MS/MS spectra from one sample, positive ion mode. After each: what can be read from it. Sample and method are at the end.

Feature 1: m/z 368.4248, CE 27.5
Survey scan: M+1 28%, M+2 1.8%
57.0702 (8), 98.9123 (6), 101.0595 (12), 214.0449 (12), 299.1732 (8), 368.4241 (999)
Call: Tentative composition C25H54N+. It comes off at 9.5 min.

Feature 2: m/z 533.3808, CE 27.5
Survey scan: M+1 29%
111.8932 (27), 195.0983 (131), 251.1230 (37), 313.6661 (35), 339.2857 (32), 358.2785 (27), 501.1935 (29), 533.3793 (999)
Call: Tentative composition C30H54NaO6+. It comes off at 9.9 min.
Peak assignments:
- 195.0983: C9H16NaO3+
- 339.2857: C19H40NaO3+
- 533.3793: C30H54NaO6+ (precursor)

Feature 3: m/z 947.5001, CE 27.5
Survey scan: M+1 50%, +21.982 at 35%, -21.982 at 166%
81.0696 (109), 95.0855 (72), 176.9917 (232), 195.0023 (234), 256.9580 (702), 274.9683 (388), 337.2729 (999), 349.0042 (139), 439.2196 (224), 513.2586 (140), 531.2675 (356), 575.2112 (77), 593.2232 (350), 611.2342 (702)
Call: [M+Na]+ of C45H82O15P2; a weak lead is CCCCCC=CCC=CCCCCCCCC(=O)OCC(O)COP(=O)(O)OCC(O)COP(=O)(O)OCC(O)COC(=O)CCCCCCCC=CCC=CCCCCC or something close to it. (p = 0.63). It comes off at 9.9 min.
Structure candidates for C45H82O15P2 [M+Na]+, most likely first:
- 0.63 CCCCCC=CCC=CCCCCCCCC(=O)OCC(O)COP(=O)(O)OCC(O)COP(=O)(O)OCC(O)COC(=O)CCCCCCCC=CCC=CCCCCC
- 0.37 not listed
Peak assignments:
- 81.0696: C6H9+
- 95.0855: C7H11+
- 176.9917: C3H7NaO5P+
- 195.0023: C3H9NaO6P+
- 256.9580: C3H8NaO8P2+
- 274.9683: C3H10NaO9P2+
- 337.2729: C21H37O3+
- 531.2675: C24H45NaO9P+
- 593.2232: C24H44NaO11P2+
- 611.2342: C24H46NaO12P2+

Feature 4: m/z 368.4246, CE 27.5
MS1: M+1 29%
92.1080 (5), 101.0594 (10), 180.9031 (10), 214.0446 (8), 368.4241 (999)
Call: Tentative composition C25H54N+. It comes off at 9.8 min.

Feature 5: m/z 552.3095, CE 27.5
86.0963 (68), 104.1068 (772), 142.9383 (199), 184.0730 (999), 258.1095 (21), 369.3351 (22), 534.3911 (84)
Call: Small ions: 104.1068 C5H14NO+, 86.0963 C5H12N+. Formula: undetermined. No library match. The spectrum may be mixed. It comes off at 9.3 min.

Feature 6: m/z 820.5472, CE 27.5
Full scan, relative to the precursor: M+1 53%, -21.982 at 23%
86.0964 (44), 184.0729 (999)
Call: Likely the lipid PC 38:7;O (C46H78NO9P, [M+H]+). (p = 0.89). It comes off at 9.8 min.
Peak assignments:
- 86.0964: C5H12N+

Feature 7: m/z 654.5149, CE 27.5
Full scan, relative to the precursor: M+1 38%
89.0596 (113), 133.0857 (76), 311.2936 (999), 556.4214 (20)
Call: [M+NH4]+ of C34H68O10; probably CCCCCCCCCCCCCCCCCC(=O)OCCOCCOCCOCCOCCOCCOCCOCCO or a near isomer. Class: Fatty Acyls. (p = 0.74). It comes off at 9.7 min.
Structure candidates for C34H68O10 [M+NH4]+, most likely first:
- 0.74 CCCCCCCCCCCCCCCCCC(=O)OCCOCCOCCOCCOCCOCCOCCOCCO
- 0.26 not listed
Peak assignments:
- 311.2936: C20H39O2+

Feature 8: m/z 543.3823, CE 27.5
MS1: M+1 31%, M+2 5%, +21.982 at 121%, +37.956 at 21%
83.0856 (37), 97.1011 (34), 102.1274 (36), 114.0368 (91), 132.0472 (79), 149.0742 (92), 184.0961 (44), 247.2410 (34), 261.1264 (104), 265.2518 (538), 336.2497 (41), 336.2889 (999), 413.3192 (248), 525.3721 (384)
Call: Ion C29H55N2O5S+, likely [M+H]+ of C29H54N2O5S; structure open. Class: Fatty Acyls. (p = 0.90). It comes off at 10.1 min.
Structure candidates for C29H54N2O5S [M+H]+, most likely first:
- 0.17 CCCCCCCCC=CCCCCCCCC(=O)SCCNC(=O)CCNC(=O)C(O)C(C)(C)CO (in silico)
- 0.83 not listed
Peak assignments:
- 114.0368: C5H8NS+
- 132.0472: C5H10NOS+
- 149.0742: C5H13N2OS+
- 184.0961: C9H14NO3+
- 265.2518: C18H33O+
- 336.2889: C21H38NO2+
- 413.3192: C23H45N2O2S+
- 525.3721: C29H53N2O4S+ loss of H2O

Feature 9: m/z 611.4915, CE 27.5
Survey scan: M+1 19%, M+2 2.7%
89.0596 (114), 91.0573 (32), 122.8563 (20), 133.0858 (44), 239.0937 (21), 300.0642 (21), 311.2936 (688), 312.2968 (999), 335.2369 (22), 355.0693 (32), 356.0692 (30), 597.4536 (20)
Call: Tentative composition C32H68NO9+. The selected precursor is its M+1 isotope peak. It comes off at 10.0 min.

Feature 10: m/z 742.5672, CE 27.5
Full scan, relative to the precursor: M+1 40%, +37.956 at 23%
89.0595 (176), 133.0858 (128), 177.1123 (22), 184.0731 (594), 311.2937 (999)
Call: Small ions: 133.0858 C6H13O3+, 89.0595 C4H9O2+. Formula: undetermined. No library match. It comes off at 9.4 min.

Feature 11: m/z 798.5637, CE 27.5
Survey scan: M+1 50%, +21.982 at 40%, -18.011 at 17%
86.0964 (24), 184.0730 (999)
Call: Ion C44H81NO9P+, likely [M+H]+ of C44H80NO9P; structure open. Class: Glycerophospholipids. (p = 0.80). It comes off at 9.3 min.

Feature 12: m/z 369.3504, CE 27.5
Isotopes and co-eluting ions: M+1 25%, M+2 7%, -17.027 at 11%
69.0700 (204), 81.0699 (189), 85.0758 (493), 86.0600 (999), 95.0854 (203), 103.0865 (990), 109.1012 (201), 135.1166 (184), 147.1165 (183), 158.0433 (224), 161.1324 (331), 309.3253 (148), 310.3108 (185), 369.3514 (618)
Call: Tentative composition C27H45+. It comes off at 9.3 min.

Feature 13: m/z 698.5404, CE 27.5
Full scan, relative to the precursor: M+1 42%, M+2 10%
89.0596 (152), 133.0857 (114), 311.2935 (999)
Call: [M+NH4]+ of C36H72O11; probably CCCCCCCCCCCCCCCCCC(=O)OCCOCCOCCOCCOCCOCCOCCOCCOCCO or a near isomer. (p = 0.73). It comes off at 9.5 min.
Structure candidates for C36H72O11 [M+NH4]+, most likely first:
- 0.73 CCCCCCCCCCCCCCCCCC(=O)OCCOCCOCCOCCOCCOCCOCCOCCOCCO
- 0.27 not listed
Peak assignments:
- 89.0596: C4H9O2+
- 133.0857: C6H13O3+
- 311.2935: C20H39O2+

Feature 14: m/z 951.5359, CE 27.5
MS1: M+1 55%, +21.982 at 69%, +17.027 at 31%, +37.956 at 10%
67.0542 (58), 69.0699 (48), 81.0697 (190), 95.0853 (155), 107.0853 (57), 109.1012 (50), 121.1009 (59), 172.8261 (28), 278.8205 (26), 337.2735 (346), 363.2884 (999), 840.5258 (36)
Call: Small ions: 121.1009 C9H13+, 109.1012 C8H13+, 107.0853 C8H11+, 95.0853 C7H11+, 81.0697 C6H9+, 67.0542 C5H7+. Formula: undetermined. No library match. It comes off at 10.0 min.

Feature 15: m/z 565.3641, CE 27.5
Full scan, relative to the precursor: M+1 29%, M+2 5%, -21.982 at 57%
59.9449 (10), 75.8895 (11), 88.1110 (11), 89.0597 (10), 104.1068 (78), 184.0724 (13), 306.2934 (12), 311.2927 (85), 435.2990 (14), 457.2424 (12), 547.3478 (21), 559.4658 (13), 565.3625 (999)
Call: The ion is C29H54N2NaO5S+. This ion alone may not settle the call. It comes off at 10.1 min.

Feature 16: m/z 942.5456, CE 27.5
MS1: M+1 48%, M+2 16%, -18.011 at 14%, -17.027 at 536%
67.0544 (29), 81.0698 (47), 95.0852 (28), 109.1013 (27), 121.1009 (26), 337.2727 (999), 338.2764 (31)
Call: [M+NH4]+ of C45H82O15P2; a weak lead is CCCCCC=CCC=CCCCCCCCC(=O)OCC(O)COP(=O)(O)OCC(O)COP(=O)(O)OCC(O)COC(=O)CCCCCCCC=CCC=CCCCCC or something close to it. This ion alone may not settle the call. (p = 0.59). It comes off at 9.8 min.
Peak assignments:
- 81.0698: C6H9+
- 337.2727: C21H37O3+

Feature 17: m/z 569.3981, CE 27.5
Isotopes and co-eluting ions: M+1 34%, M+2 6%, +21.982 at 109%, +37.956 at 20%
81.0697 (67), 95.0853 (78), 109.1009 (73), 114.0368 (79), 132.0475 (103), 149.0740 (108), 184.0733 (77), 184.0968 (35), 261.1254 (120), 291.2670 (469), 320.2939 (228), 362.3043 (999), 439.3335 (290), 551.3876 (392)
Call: Neutral losses: H2O to 551.3876. Small ions: 109.1009 C8H13+, 95.0853 C7H11+, 81.0697 C6H9+. Ranked ion formulas (unconfirmed): C31H57N2O5S+ (score 0.11, explains 95%). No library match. It comes off at 10.1 min.

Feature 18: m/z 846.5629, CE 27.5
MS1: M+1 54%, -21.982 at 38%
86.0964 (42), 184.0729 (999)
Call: Likely the lipid PC 40:8;O (C48H80NO9P, [M+H]+). (p = 0.72). It comes off at 9.5 min.
Peak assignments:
- 86.0964: C5H12N+

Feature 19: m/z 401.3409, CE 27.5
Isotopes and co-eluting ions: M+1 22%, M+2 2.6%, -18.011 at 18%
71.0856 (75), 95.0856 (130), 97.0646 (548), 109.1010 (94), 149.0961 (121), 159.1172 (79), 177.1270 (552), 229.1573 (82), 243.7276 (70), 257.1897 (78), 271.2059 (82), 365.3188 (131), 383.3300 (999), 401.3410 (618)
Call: Ion C27H45O2+, likely [M+H]+ of C27H44O2; structure open. (p = 0.95). It comes off at 10.2 min.
Structure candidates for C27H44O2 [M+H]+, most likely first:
- 0.30 7-alpha-hydroxy-4-cholesten-3-one, CC(C)CCCC(C)C1CCC2C3C(O)CC4=CC(=O)CCC4(C)C3CCC12C
- 0.18 CC(C)CCCC(C)C1CCC2C3CC(O)C4=CC(O)=CCC4(C)C3CCC12C
- 0.14 CC(CO)CCCC(C)C(C)C1(C)CCC2C(=CCC3=CC(=O)CCC32C)C1C
- 0.11 CC(C)CCCC(C)C1CC(O)C2C3CC=C4CC(=O)CCC4(C)C3CCC12C
- 0.27 not listed
Peak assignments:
- 71.0856: C5H11+
- 95.0856: C7H11+
- 97.0646: C6H9O+
- 109.1010: C8H13+
- 149.0961: C10H13O+
- 159.1172: C12H15+
- 177.1270: C12H17O+
- 257.1897: C18H25O+
- 271.2059: C19H27O+
- 365.3188: C27H41+ loss of 2 H2O
- 383.3300: C27H43O+ loss of H2O
- 401.3410: C27H45O2+ (precursor)

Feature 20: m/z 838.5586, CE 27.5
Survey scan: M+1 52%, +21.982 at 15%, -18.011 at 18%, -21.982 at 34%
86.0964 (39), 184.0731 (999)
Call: [M]+ of C46H81NO10P; a weak lead is PC(MonoMe(11,3)/MonoMe(11,3)), CCCc1cc(C)c(CCCCCCCCCCC(=O)OCC(COP(=O)(O)OCC[N+](C)(C)C)OC(=O)CCCCCCCCCCc2oc(CCC)cc2C)o1 or something close to it. (p = 0.52). It comes off at 9.3 min.

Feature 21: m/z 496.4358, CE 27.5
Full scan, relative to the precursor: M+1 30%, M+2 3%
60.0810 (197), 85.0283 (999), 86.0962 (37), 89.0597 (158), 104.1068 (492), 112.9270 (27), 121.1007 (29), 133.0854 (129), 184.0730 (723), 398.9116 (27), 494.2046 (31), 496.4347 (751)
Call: Small ions: 133.0854 C6H13O3+, 104.1068 C5H14NO+, 89.0597 C4H9O2+, 85.0283 C4H5O2+, 60.0810 C3H10N+. Formula: undetermined. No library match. It comes off at 9.4 min.

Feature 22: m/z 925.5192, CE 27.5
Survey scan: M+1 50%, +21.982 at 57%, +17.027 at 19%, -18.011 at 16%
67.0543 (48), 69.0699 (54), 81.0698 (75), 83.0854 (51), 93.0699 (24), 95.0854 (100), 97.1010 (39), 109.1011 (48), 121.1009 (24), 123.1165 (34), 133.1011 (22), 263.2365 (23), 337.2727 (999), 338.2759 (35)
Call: [M+H]+ of C45H82O15P2; a weak lead is CCCCCC=CCC=CCCCCCCCC(=O)OCC(O)COP(=O)(O)OCC(O)COP(=O)(O)OCC(O)COC(=O)CCCCCCCC=CCC=CCCCCC or something close to it. (p = 0.68). It comes off at 9.5 min.
Structure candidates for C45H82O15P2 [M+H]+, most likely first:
- 0.68 CCCCCC=CCC=CCCCCCCCC(=O)OCC(O)COP(=O)(O)OCC(O)COP(=O)(O)OCC(O)COC(=O)CCCCCCCC=CCC=CCCCCC
- 0.32 not listed
Peak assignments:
- 67.0543: C5H7+
- 69.0699: C5H9+
- 81.0698: C6H9+
- 83.0854: C6H11+
- 95.0854: C7H11+
- 109.1011: C8H13+
- 337.2727: C21H37O3+

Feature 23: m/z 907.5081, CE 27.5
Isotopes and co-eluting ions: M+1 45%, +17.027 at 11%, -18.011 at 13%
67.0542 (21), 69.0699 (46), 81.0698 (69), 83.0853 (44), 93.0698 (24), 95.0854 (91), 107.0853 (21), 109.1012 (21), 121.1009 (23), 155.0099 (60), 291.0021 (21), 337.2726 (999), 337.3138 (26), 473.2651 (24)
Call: Tentative composition C45H81O14P2+. This ion alone may not settle the call. (p = 0.72). It comes off at 9.9 min.
Peak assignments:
- 69.0699: C5H9+
- 81.0698: C6H9+
- 83.0853: C6H11+
- 95.0854: C7H11+
- 155.0099: C3H8O5P+
- 337.2726: C21H37O3+

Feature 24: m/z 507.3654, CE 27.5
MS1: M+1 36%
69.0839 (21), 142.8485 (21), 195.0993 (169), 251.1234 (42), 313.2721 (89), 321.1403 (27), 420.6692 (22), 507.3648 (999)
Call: Tentative composition C28H52NaO6+. This scan alone may not settle the call. (p = 0.69). It comes off at 9.8 min.
Peak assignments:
- 195.0993: C9H16NaO3+
- 313.2721: C19H37O3+
- 507.3648: C28H52NaO6+ (precursor)

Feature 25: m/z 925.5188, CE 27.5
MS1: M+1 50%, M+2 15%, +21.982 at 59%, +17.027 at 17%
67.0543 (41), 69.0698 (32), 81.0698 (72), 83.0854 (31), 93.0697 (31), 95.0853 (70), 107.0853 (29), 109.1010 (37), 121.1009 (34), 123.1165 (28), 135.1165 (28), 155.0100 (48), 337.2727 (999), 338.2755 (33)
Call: [M+H]+ of C45H82O15P2; a weak lead is CCCCCC=CCC=CCCCCCCCC(=O)OCC(O)COP(=O)(O)OCC(O)COP(=O)(O)OCC(O)COC(=O)CCCCCCCC=CCC=CCCCCC or something close to it. (p = 0.68). It comes off at 9.8 min.
Structure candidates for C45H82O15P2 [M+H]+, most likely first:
- 0.68 CCCCCC=CCC=CCCCCCCCC(=O)OCC(O)COP(=O)(O)OCC(O)COP(=O)(O)OCC(O)COC(=O)CCCCCCCC=CCC=CCCCCC
- 0.32 not listed
Peak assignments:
- 67.0543: C5H7+
- 81.0698: C6H9+
- 95.0853: C7H11+
- 155.0100: C3H8O5P+
- 337.2727: C21H37O3+

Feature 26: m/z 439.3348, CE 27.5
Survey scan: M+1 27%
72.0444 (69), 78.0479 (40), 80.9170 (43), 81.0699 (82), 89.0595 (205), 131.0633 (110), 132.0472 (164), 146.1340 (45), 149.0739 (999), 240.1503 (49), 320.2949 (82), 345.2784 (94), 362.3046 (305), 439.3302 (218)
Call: Small ions: 89.0595 C4H9O2+, 81.0699 C6H9+, 72.0444 C3H6NO+. Ranked ion formulas (unconfirmed): C25H47N2O2S+ (score 0.09, explains 83%). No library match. It comes off at 9.3 min.

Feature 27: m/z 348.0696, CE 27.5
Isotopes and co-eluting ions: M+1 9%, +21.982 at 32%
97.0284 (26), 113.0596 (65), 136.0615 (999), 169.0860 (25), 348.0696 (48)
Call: [M+H]+ of C10H14N5O7P; a weak lead is adenosine 5'-monophosphate, Nc1ncnc2c1ncn2C1OC(COP(=O)(O)O)C(O)C1O or something close to it. (p = 0.52). It comes off at 9.9 min.
Structure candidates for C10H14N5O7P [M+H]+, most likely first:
- 0.47 adenosine 5'-monophosphate, Nc1ncnc2c1ncn2C1OC(COP(=O)(O)O)C(O)C1O
- 0.05 2'-Adenylic acid, Nc1ncnc2c1ncn2C1OC(CO)C(O)C1OP(=O)(O)O
- 0.04 3'-AMP, Nc1ncnc2c1ncn2C1OC(CO)C(OP(=O)(O)O)C1O
- 0.03 Alpha-adenosine monophosphate, Nc1ncnc2ncn(C3OC(COP(=O)(O)O)C(O)C3O)c12
- 0.41 not listed
Peak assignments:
- 113.0596: C6H9O2+
- 136.0615: C5H6N5+
- 348.0696: C10H15N5O7P+ (precursor)

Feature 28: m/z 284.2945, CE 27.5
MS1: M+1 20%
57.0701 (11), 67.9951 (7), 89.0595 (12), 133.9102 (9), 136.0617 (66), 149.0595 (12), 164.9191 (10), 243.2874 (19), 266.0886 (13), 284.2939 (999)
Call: Tentative composition C18H38NO+. It comes off at 10.0 min.

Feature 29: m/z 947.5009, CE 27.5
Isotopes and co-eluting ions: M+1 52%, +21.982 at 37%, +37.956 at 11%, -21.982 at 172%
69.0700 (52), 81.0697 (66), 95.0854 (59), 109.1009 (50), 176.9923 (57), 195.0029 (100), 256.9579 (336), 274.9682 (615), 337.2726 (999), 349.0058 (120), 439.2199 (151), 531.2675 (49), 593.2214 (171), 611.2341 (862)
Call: [M+Na]+ of C45H82O15P2; a weak lead is CCCCCC=CCC=CCCCCCCCC(=O)OCC(O)COP(=O)(O)OCC(O)COP(=O)(O)OCC(O)COC(=O)CCCCCCCC=CCC=CCCCCC or something close to it. (p = 0.63). It comes off at 9.5 min.
Structure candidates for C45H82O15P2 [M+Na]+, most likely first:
- 0.63 CCCCCC=CCC=CCCCCCCCC(=O)OCC(O)COP(=O)(O)OCC(O)COP(=O)(O)OCC(O)COC(=O)CCCCCCCC=CCC=CCCCCC
- 0.37 not listed
Peak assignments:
- 69.0700: C5H9+
- 81.0697: C6H9+
- 95.0854: C7H11+
- 109.1009: C8H13+
- 176.9923: C3H7NaO5P+
- 195.0029: C3H9NaO6P+
- 256.9579: C3H8NaO8P2+
- 274.9682: C3H10NaO9P2+
- 337.2726: C21H37O3+
- 349.0058: C6H16NaO11P2+
- 531.2675: C24H45NaO9P+
- 611.2341: C24H46NaO12P2+

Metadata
Instrument: Thermo Q Exactive Orbitrap
Study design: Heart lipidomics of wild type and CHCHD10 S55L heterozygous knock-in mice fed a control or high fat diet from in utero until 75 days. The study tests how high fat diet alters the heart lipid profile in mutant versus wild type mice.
Run type: pooled QC
Method: positive mode
Sample metadata: material: Heart; treatment: Control Diet; genotype: WT
Dataset: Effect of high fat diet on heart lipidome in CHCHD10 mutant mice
